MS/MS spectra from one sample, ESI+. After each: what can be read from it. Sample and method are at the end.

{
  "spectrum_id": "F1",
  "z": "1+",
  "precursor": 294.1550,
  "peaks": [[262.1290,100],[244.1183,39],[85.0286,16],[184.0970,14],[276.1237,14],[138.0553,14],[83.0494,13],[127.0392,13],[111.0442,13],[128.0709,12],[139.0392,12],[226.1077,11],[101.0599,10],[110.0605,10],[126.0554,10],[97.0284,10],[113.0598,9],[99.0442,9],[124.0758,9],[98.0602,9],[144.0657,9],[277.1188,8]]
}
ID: C12H24NO7+; most likely C12H23NO7 as [M+H]+. No structure assigned. Confidence 0.88. Eluted at 1.2 min.
Annotated peaks: 262.1290 = C11H20NO6+ (CH4O lost); 244.1183 = C11H18NO5+ (CH6O2 lost); 226.1077 = C11H16NO4+ (CH8O3 lost); 184.0970 = C9H14NO3+; 144.0657 = C6H10NO3+; 139.0392 = C7H7O3+; 138.0553 = C7H8NO2+; 128.0709 = C6H10NO2+; 127.0392 = C6H7O3+; 126.0554 = C6H8NO2+; 124.0758 = C7H10NO+; 113.0598 = C6H9O2+; 111.0442 = C6H7O2+; 110.0605 = C6H8NO+; 101.0599 = C5H9O2+; 99.0442 = C5H7O2+; 98.0602 = C5H8NO+; 97.0284 = C5H5O2+; 85.0286 = C4H5O2+; 83.0494 = C5H7O+

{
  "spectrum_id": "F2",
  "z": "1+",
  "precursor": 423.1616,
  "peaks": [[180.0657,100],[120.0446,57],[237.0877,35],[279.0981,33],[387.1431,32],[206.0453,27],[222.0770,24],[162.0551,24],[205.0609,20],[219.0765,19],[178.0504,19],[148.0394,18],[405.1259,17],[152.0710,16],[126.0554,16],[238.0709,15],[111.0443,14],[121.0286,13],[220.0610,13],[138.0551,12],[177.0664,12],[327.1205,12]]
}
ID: Low-mass fragments fit 152.0710 C8H10NO2+, 138.0551 C7H8NO2+, 126.0554 C6H8NO2+, 111.0443 C6H7O2+. Candidate ion formulas, none certain: C16H27N2O11+, score 0.46. Eluted at 1.9 min.

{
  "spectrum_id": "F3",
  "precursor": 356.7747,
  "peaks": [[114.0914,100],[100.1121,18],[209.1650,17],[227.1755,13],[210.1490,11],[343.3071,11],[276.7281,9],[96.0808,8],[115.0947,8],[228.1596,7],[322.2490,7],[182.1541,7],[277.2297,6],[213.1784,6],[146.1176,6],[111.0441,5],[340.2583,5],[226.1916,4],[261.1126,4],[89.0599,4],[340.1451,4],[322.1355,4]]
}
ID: Low-mass fragments fit 146.1176 C7H16NO2+, 114.0914 C6H12NO+, 111.0441 C6H7O2+, 100.1121 C6H14N+, 96.0808 C6H10N+. Eluted at 5.2 min.

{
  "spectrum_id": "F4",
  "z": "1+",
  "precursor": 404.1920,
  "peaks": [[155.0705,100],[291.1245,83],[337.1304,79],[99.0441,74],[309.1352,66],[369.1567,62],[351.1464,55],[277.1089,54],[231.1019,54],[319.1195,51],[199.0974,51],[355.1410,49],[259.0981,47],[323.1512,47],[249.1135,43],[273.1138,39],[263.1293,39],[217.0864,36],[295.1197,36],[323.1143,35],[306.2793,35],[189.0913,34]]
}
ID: Ion formula C18H30NO9+; adduct and structure open. Eluted at 5.8 min.

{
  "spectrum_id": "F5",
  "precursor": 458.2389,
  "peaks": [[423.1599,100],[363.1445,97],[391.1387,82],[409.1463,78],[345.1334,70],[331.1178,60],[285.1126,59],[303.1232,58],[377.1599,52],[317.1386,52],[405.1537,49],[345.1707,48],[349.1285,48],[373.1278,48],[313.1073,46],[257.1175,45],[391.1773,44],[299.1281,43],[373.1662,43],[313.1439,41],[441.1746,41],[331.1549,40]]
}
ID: C22H36NO9+; most likely C22H32O9 as [M+NH4]+. No structure assigned. Eluted at 6.6 min.

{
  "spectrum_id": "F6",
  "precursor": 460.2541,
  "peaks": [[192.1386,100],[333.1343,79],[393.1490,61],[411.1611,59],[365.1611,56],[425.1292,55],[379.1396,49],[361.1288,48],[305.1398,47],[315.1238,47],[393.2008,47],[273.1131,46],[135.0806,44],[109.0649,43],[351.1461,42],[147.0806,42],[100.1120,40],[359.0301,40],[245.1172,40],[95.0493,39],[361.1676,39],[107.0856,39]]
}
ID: Ion formula probably C22H38NO9+. Confidence 0.57. Eluted at 7.9 min.
Annotated peaks: 245.1172 = C15H17O3+; 192.1386 = C12H18NO+; 147.0806 = C10H11O+; 135.0806 = C9H11O+; 109.0649 = C7H9O+; 107.0856 = C8H11+; 100.1120 = C6H14N+; 95.0493 = C6H7O+

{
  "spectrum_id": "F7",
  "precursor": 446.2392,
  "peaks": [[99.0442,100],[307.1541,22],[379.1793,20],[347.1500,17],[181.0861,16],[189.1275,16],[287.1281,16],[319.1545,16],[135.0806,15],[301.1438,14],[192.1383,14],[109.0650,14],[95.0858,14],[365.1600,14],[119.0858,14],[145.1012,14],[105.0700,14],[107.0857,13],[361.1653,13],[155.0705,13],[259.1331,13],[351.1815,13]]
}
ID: Ion formula probably C21H36NO9+. This ion alone may not settle the call. Confidence 0.62. Eluted at 8.0 min.
Annotated peaks: 365.1600 = C19H25O7+ (C2H11NO2 lost); 361.1653 = C20H25O6+ (CH11NO3 lost); 351.1815 = C19H27O6+ (C2H9NO3 lost); 347.1500 = C19H23O6+ (C2H13NO3 lost); 319.1545 = C18H23O5+; 301.1438 = C18H21O4+; 192.1383 = C12H18NO+; 189.1275 = C13H17O+; 181.0861 = C10H13O3+; 155.0705 = C8H11O3+; 145.1012 = C11H13+; 135.0806 = C9H11O+; 119.0858 = C9H11+; 109.0650 = C7H9O+; 107.0857 = C8H11+; 105.0700 = C8H9+; 99.0442 = C5H7O2+; 95.0858 = C7H11+

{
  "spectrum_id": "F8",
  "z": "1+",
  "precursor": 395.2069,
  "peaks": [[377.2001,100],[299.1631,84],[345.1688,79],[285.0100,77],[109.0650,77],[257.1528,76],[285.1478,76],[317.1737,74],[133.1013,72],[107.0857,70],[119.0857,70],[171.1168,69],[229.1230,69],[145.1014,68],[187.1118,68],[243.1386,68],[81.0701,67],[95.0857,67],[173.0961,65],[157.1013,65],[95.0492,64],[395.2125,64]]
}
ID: C21H31O7+; most likely C21H30O7 as [M+H]+. No structure assigned. Confidence 0.90. Eluted at 8.3 min.
Annotated peaks: 243.1386 = C16H19O2+; 229.1230 = C15H17O2+; 187.1118 = C13H15O+; 173.0961 = C12H13O+; 171.1168 = C13H15+; 157.1013 = C12H13+; 145.1014 = C11H13+; 133.1013 = C10H13+; 119.0857 = C9H11+; 109.0650 = C7H9O+; 107.0857 = C8H11+; 95.0857 = C7H11+; 95.0492 = C6H7O+; 81.0701 = C6H9+

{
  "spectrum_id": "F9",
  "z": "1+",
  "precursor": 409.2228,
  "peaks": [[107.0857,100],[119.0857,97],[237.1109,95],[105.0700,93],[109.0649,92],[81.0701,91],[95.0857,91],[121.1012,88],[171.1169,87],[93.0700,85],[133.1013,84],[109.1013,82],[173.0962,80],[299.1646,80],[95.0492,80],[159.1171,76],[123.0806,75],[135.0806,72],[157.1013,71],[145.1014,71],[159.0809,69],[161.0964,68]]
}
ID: C22H33O7+; most likely C22H32O7 as [M+H]+. No structure assigned. Confidence 0.81. Eluted at 9.0 min.
Annotated peaks: 299.1646 = C19H23O3+; 173.0962 = C12H13O+; 171.1169 = C13H15+; 161.0964 = C11H13O+; 159.1171 = C12H15+; 159.0809 = C11H11O+; 157.1013 = C12H13+; 145.1014 = C11H13+; 135.0806 = C9H11O+; 133.1013 = C10H13+; 123.0806 = C8H11O+; 121.1012 = C9H13+; 119.0857 = C9H11+; 109.1013 = C8H13+; 109.0649 = C7H9O+; 107.0857 = C8H11+; 105.0700 = C8H9+; 95.0857 = C7H11+; 95.0492 = C6H7O+; 93.0700 = C7H9+; 81.0701 = C6H9+
Ranked candidates for C22H32O7 [M+H]+: CC(=O)OC1C(O)C2C(C)C3=CC(=O)OC3(O)CC2C2(C)CCCC(C)(CO)C12: 0.21; not listed: 0.79

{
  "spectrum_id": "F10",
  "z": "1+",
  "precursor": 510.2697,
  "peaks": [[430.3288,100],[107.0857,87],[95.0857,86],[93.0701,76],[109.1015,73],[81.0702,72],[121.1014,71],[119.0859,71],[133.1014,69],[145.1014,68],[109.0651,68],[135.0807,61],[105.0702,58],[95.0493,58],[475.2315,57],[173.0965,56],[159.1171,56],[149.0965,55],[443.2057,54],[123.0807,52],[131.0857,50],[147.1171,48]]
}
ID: C26H40NO9+; most likely C26H36O9 as [M+NH4]+. No structure assigned. Confidence 0.95. Eluted at 9.1 min.
Annotated peaks: 443.2057 = C25H31O7+ (CH9NO2 lost); 173.0965 = C12H13O+; 159.1171 = C12H15+; 149.0965 = C10H13O+; 147.1171 = C11H15+; 145.1014 = C11H13+; 135.0807 = C9H11O+; 133.1014 = C10H13+; 131.0857 = C10H11+; 123.0807 = C8H11O+; 121.1014 = C9H13+; 119.0859 = C9H11+; 109.1015 = C8H13+; 109.0651 = C7H9O+; 107.0857 = C8H11+; 105.0702 = C8H9+; 95.0857 = C7H11+; 95.0493 = C6H7O+; 93.0701 = C7H9+; 81.0702 = C6H9+

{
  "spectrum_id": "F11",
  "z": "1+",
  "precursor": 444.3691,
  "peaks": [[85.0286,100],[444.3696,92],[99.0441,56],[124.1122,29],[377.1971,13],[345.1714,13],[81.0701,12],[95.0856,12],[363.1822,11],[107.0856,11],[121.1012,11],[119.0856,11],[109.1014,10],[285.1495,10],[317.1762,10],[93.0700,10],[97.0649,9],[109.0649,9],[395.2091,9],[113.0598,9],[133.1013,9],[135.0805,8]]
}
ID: Low-mass fragments fit 135.0805 C9H11O+, 133.1013 C10H13+, 124.1122 C8H14N+, 121.1012 C9H13+, 119.0856 C9H11+, 113.0598 C6H9O2+, 109.1014 C8H13+, 109.0649 C7H9O+, 107.0856 C8H11+, 99.0441 C5H7O2+, 97.0649 C6H9O+, 95.0856 C7H11+, 93.0700 C7H9+, 85.0286 C4H5O2+, 81.0701 C6H9+. Candidate ion formulas, none certain: C25H50NO5+, score 0.36. Eluted at 9.6 min.

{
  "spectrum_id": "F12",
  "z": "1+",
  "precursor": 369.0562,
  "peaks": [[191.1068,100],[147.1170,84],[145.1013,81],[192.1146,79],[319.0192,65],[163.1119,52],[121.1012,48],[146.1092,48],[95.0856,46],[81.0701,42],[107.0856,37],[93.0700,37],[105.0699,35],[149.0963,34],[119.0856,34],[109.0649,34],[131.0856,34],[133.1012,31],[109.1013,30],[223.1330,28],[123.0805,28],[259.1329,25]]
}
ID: Low-mass fragments fit 163.1119 C11H15O+, 149.0963 C10H13O+, 147.1170 C11H15+, 145.1013 C11H13+, 133.1012 C10H13+, 131.0856 C10H11+, 123.0805 C8H11O+, 121.1012 C9H13+, 119.0856 C9H11+, 109.1013 C8H13+, 109.0649 C7H9O+, 107.0856 C8H11+, 105.0699 C8H9+, 95.0856 C7H11+, 93.0700 C7H9+, 81.0701 C6H9+. Candidate ion formulas, none certain: C17H18ClO5S+, score 0.12; C14H18BrN4O3+, score 0.10. Eluted at 9.6 min.

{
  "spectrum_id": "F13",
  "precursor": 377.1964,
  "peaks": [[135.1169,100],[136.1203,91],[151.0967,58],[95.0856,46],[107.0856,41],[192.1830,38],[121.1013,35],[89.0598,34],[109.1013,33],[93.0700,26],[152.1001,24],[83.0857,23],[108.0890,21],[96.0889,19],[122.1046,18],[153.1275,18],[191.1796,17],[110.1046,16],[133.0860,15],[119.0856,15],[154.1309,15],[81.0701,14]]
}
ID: C21H29O6+; most likely C21H28O6 as [M+H]+. No structure assigned. Confidence 0.83. Eluted at 9.8 min.
Annotated peaks: 191.1796 = C14H23+; 153.1275 = C10H17O+; 151.0967 = C6H15O4+; 135.1169 = C10H15+; 121.1013 = C9H13+; 119.0856 = C9H11+; 109.1013 = C8H13+; 107.0856 = C8H11+; 95.0856 = C7H11+; 93.0700 = C7H9+; 83.0857 = C6H11+; 81.0701 = C6H9+

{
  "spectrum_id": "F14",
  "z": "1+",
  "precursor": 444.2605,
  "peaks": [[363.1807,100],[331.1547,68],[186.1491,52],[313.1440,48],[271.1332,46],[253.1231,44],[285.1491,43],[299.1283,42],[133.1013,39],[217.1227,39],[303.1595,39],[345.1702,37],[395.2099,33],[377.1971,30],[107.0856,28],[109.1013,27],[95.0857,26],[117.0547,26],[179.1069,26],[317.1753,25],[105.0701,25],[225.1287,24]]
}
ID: Ion formula probably C22H38NO8+. This ion alone may not settle the call. Confidence 0.82. Eluted at 9.8 min.
Annotated peaks: 377.1971 = C21H29O6+ (CH9NO2 lost); 363.1807 = C20H27O6+ (C2H11NO2 lost); 345.1702 = C20H25O5+ (C2H13NO3 lost); 331.1547 = C19H23O5+; 317.1753 = C19H25O4+; 313.1440 = C19H21O4+; 217.1227 = C14H17O2+; 186.1491 = C10H20NO2+; 179.1069 = C11H15O2+; 133.1013 = C10H13+; 117.0547 = C5H9O3+; 109.1013 = C8H13+; 107.0856 = C8H11+; 105.0701 = C8H9+; 95.0857 = C7H11+

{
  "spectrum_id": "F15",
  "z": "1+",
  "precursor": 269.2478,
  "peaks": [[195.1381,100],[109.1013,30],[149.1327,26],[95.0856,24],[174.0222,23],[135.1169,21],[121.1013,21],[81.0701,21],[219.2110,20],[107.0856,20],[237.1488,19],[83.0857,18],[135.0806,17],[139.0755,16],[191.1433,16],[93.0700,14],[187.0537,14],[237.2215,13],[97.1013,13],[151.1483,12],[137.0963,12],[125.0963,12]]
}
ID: Ion formula C17H33O2+; adduct and structure open. Confidence 0.97. Eluted at 9.9 min.
Annotated peaks: 237.2215 = C16H29O+ (CH4O lost); 219.2110 = C16H27+ (CH6O2 lost); 151.1483 = C11H19+; 137.0963 = C9H13O+; 135.1169 = C10H15+; 125.0963 = C8H13O+; 121.1013 = C9H13+; 109.1013 = C8H13+; 107.0856 = C8H11+; 97.1013 = C7H13+; 95.0856 = C7H11+; 93.0700 = C7H9+; 83.0857 = C6H11+; 81.0701 = C6H9+

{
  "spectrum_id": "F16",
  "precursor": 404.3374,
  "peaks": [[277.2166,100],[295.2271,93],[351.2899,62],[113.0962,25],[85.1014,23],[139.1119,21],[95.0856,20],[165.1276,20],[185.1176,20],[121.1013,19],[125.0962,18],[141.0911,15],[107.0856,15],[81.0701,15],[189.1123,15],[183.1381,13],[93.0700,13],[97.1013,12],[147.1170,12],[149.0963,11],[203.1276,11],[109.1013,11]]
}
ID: C22H46NO5+; most likely C22H42O5 as [M+NH4]+. No structure assigned. A better scan would help confirm this. Confidence 0.74. Eluted at 10.5 min.
Annotated peaks: 351.2899 = C22H39O3+ (2 H2O + NH3 lost); 203.1276 = C10H19O4+; 189.1123 = C9H17O4+; 185.1176 = C10H17O3+; 183.1381 = C11H19O2+; 165.1276 = C11H17O+; 149.0963 = C10H13O+; 147.1170 = C11H15+; 141.0911 = C8H13O2+; 139.1119 = C9H15O+; 125.0962 = C8H13O+; 121.1013 = C9H13+; 113.0962 = C7H13O+; 109.1013 = C8H13+; 107.0856 = C8H11+; 97.1013 = C7H13+; 95.0856 = C7H11+; 93.0700 = C7H9+; 85.1014 = C6H13+; 81.0701 = C6H9+

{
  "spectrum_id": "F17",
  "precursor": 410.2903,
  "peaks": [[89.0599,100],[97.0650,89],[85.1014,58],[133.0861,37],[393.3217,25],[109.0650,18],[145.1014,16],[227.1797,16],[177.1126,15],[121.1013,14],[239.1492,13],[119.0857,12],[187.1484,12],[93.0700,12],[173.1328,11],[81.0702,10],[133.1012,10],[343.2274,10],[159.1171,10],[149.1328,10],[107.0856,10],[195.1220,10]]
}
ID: Ion formula probably C23H40NO5+. Confidence 0.82. Eluted at 10.8 min.
Annotated peaks: 343.2274 = C22H31O3+ (CH9NO2 lost); 195.1220 = C8H19O5+; 187.1484 = C14H19+; 173.1328 = C13H17+; 159.1171 = C12H15+; 149.1328 = C11H17+; 145.1014 = C11H13+; 133.1012 = C10H13+; 121.1013 = C9H13+; 119.0857 = C9H11+; 109.0650 = C7H9O+; 107.0856 = C8H11+; 97.0650 = C6H9O+; 93.0700 = C7H9+; 85.1014 = C6H13+; 81.0702 = C6H9+

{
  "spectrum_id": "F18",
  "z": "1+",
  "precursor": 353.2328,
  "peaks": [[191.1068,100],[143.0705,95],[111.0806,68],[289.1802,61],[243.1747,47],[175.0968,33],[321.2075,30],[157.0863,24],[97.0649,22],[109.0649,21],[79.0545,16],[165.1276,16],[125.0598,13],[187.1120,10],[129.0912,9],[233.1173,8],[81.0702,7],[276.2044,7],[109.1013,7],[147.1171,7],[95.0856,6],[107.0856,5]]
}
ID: Ion formula probably C20H33O5+. Confidence 0.81. Eluted at 10.8 min.
Annotated peaks: 289.1802 = C18H25O3+ (C2H8O2 lost); 243.1747 = C17H23O+; 191.1068 = C12H15O2+; 187.1120 = C13H15O+; 175.0968 = C8H15O4+; 165.1276 = C11H17O+; 157.0863 = C8H13O3+; 147.1171 = C11H15+; 143.0705 = C7H11O3+; 129.0912 = C7H13O2+; 125.0598 = C7H9O2+; 111.0806 = C7H11O+; 109.1013 = C8H13+; 109.0649 = C7H9O+; 107.0856 = C8H11+; 97.0649 = C6H9O+; 95.0856 = C7H11+; 81.0702 = C6H9+; 79.0545 = C6H7+
Ranked candidates for C20H32O5 [M+H]+: CC(C)=CCC(=O)C(C)CCCC1(C)OCC2(CC(=O)O)CCC1O2: 0.07; diacarperoxide A, COC(=O)C(C)C1CCC(C)(CCC2=C(C)C(=O)CCC2(C)C)OO1: 0.07; Neorustmicin C, CCC1OC(=O)C(C)C(O)C(C)=CC(=O)CC(C)C(O)C(C)=CC1C: 0.04; not listed: 0.82

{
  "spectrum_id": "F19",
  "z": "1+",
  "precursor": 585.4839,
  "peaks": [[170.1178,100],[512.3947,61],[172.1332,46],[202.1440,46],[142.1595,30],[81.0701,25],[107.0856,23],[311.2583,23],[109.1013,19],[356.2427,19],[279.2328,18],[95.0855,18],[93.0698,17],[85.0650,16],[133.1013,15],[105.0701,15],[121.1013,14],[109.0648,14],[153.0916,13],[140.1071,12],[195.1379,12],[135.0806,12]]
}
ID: Ion formula probably C33H65N2O6+. Confidence 0.54. Eluted at 10.9 min.
Annotated peaks: 512.3947 = C29H54NO6+ (C4H11N lost); 356.2427 = C19H34NO5+; 311.2583 = C19H35O3+; 279.2328 = C18H31O2+; 202.1440 = C10H20NO3+; 195.1379 = C12H19O2+; 172.1332 = C9H18NO2+; 170.1178 = C9H16NO2+; 153.0916 = C9H13O2+; 142.1595 = C9H20N+; 140.1071 = C8H14NO+; 135.0806 = C9H11O+; 133.1013 = C10H13+; 121.1013 = C9H13+; 109.1013 = C8H13+; 109.0648 = C7H9O+; 107.0856 = C8H11+; 105.0701 = C8H9+; 95.0855 = C7H11+; 93.0698 = C7H9+; 85.0650 = C5H9O+; 81.0701 = C6H9+

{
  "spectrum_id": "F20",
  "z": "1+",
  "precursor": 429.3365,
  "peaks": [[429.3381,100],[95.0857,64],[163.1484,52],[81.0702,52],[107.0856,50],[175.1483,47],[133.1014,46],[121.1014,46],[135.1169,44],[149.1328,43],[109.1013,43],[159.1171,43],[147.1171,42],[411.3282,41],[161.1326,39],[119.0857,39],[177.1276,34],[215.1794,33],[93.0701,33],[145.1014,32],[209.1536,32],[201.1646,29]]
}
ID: Ion formula C28H45O3+; adduct and structure open. A better scan would help confirm this. Confidence 0.97. Eluted at 11.0 min.
Annotated peaks: 429.3381 = C28H45O3+ (precursor); 215.1794 = C16H23+; 209.1536 = C13H21O2+; 201.1646 = C15H21+; 177.1276 = C12H17O+; 175.1483 = C13H19+; 163.1484 = C12H19+; 161.1326 = C12H17+; 159.1171 = C12H15+; 149.1328 = C11H17+; 147.1171 = C11H15+; 145.1014 = C11H13+; 135.1169 = C10H15+; 133.1014 = C10H13+; 121.1014 = C9H13+; 119.0857 = C9H11+; 109.1013 = C8H13+; 107.0856 = C8H11+; 95.0857 = C7H11+; 93.0701 = C7H9+; 81.0702 = C6H9+

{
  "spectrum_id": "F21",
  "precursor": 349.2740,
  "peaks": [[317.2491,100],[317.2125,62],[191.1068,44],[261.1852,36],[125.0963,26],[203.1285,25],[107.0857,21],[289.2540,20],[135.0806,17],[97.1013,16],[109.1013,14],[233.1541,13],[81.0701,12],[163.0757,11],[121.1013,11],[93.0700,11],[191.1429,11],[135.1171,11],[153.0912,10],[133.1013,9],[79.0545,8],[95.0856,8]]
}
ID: Ion formula C22H37O3+; adduct and structure open. Confidence 0.99. Eluted at 11.2 min.
Annotated peaks: 261.1852 = C17H25O2+ (C5H12O lost); 233.1541 = C15H21O2+; 191.1429 = C13H19O+; 191.1068 = C12H15O2+; 163.0757 = C10H11O2+; 153.0912 = C9H13O2+; 135.1171 = C10H15+; 135.0806 = C9H11O+; 133.1013 = C10H13+; 125.0963 = C8H13O+; 121.1013 = C9H13+; 109.1013 = C8H13+; 107.0857 = C8H11+; 97.1013 = C7H13+; 95.0856 = C7H11+; 93.0700 = C7H9+; 81.0701 = C6H9+; 79.0545 = C6H7+

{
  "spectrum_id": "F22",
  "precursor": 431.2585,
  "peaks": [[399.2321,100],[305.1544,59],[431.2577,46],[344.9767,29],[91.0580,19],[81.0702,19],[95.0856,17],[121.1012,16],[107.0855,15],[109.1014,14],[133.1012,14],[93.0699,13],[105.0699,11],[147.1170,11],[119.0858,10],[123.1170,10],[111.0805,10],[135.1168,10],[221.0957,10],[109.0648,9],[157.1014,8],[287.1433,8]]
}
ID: Neutral losses: CH4O to 399.2321. Candidate ion formulas, none certain: C29H35O3+, score 0.67. If C29H35O3+: fragment formulas: 399.2321 C28H31O2+, 305.1544 C21H21O2+, 287.1433 C21H19O+, 221.0957 C16H13O+, 157.1014 C12H13+, 147.1170 C11H15+, 135.1168 C10H15+, 133.1012 C10H13+, 123.1170 C9H15+, 121.1012 C9H13+, 119.0858 C9H11+, 111.0805 C7H11O+, 109.1014 C8H13+, 109.0648 C7H9O+, 107.0855 C8H11+, 105.0699 C8H9+, 95.0856 C7H11+, 93.0699 C7H9+, 81.0702 C6H9+. Eluted at 11.2 min.

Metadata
Source given for the study: environmental samples
MS platform: Q Exactive
Study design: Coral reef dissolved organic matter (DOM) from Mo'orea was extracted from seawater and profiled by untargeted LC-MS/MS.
Method: Q Exactive LC-MS/MS, PPL extract
Setting: coral reef, Mo'orea
Material: seawater DOM (PPL extract)
Study: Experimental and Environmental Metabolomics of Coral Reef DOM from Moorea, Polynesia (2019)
